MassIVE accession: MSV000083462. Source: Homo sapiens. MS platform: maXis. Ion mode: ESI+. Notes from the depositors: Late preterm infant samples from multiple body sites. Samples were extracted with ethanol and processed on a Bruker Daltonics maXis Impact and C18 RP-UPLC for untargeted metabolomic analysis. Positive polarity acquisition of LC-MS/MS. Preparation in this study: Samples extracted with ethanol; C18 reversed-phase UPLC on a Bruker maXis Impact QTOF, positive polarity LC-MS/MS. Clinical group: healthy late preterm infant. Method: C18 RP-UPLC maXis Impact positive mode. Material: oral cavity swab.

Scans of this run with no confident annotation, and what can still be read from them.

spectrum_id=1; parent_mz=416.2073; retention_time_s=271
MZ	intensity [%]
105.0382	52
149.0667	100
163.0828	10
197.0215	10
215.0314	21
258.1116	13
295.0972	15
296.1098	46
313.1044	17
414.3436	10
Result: Best ion formula, uncertain: C23H30NO6+. This ion alone may not settle the call. Much of the strong signal is not assigned to this ion.

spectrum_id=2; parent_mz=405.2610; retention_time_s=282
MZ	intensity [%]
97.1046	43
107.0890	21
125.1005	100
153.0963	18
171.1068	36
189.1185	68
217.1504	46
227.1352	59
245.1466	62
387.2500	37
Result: Best ion formula, uncertain: C24H37O5+. This scan alone may not settle the call. Much of the strong signal is not assigned to this ion.

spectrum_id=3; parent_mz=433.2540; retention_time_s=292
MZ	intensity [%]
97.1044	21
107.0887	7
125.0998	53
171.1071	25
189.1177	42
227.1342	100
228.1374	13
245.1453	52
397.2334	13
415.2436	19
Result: Precursor loses H2O to 415.2436, 2 H2O to 397.2334. No confident formula. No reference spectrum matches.
